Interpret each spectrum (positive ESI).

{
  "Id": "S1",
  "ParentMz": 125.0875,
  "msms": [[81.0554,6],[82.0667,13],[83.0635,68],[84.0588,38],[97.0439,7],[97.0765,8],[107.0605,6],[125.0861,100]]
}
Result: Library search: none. No confident formula. Retention 7.7 min.

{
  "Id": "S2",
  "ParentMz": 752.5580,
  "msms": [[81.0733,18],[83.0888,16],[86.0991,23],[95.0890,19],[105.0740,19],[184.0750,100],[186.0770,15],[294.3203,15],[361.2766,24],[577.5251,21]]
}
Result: Tentative composition C43H79NO7P+. Class: Glycerophospholipids. Retention 7.9 min.
Peaks:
577.5251 C40H67NO+•

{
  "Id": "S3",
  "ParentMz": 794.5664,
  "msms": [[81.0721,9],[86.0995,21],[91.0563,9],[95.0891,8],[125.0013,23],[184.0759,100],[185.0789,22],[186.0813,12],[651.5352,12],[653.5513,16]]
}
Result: Ion formula C45H81NO8P+; adduct and structure open. Class: Glycerophospholipids. A better scan would help confirm this. Retention 8.0 min.
Peaks:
653.5513 C43H73O4+

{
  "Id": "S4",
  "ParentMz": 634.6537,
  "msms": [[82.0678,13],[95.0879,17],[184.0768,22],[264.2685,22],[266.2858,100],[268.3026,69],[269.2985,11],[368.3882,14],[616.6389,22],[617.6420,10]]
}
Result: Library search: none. No confident formula. Retention 8.0 min.

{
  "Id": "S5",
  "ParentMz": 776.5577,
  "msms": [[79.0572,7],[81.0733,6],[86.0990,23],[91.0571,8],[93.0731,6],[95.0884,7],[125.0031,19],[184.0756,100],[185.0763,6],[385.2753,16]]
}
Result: Tentatively the lipid PE O-40:7 (C45H78NO7P, [M+H]+). A better scan would help confirm this. Retention 8.1 min.
Peaks:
385.2753 C25H37O3+

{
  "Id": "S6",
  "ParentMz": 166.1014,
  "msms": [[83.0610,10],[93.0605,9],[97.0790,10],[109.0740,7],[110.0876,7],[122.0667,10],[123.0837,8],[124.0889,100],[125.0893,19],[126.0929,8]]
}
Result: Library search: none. No confident formula. Retention 8.1 min.

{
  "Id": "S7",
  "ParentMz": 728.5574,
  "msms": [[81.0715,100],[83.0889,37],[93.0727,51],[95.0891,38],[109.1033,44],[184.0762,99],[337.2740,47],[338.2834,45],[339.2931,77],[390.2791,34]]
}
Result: Tentative composition C41H79NO7P+. Retention 8.1 min.

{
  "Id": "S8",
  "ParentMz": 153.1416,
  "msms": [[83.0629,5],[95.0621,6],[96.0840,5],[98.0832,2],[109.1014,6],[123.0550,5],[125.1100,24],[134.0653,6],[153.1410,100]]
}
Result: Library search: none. No confident formula. Losses from the precursor: C2H4 to 125.1100. Retention 8.5 min.

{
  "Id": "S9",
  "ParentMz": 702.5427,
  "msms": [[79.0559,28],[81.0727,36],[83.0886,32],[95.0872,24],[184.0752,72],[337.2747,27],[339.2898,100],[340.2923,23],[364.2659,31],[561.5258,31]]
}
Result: Ion formula C39H77NO7P+; adduct and structure open. Class: Glycerophospholipids. A better scan would help confirm this. Retention 8.6 min.
Peaks:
337.2747 C21H37O3+
339.2898 C21H39O3+
364.2659 C25H34NO+
561.5258 C37H69O3+

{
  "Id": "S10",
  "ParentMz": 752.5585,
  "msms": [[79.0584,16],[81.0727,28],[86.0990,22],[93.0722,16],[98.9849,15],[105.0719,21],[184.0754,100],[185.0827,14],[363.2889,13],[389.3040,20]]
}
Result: Tentative composition C43H79NO7P+. Retention 8.6 min.
Peaks:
98.9849 H4O4P+
363.2889 C23H39O3+
389.3040 C25H41O3+

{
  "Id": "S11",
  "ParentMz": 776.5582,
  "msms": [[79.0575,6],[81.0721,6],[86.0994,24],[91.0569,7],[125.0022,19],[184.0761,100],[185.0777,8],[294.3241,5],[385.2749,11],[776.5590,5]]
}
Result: Ion formula C45H79NO7P+; adduct and structure open. Class: Glycerophospholipids. A better scan would help confirm this. Retention 8.7 min.
Peaks:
385.2749 C25H37O3+
776.5590 C45H79NO7P+ (precursor)

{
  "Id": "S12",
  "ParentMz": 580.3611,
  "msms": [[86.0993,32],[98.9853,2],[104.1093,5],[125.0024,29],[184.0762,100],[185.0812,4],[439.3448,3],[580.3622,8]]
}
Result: Ion C28H55NO9P+, likely [M+H]+ of C28H54NO9P; structure open. Class: Glycerophospholipids. Retention 8.7 min.

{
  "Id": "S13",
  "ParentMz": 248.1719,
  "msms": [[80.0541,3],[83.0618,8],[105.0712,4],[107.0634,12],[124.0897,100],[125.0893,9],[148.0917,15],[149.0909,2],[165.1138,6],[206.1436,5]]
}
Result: Ion formula C12H19N6+; adduct and structure open. The selected precursor is its M+1 isotope peak. Retention 8.7 min.

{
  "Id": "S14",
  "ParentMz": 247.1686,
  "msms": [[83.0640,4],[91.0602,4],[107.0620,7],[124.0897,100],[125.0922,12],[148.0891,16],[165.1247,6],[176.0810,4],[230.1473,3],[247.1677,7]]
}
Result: Tentative composition C12H19N6+. A better scan would help confirm this. Much of the strong signal is not assigned to this ion. Retention 8.8 min.

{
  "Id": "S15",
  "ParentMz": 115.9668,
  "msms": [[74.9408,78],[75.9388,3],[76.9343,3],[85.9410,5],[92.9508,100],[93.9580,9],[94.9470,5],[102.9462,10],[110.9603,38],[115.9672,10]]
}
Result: Likely inorganic or metal-containing ion. Retention 8.9 min.

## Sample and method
Mass spectrometer: maXis
This injection: run type: pooled QC
Project: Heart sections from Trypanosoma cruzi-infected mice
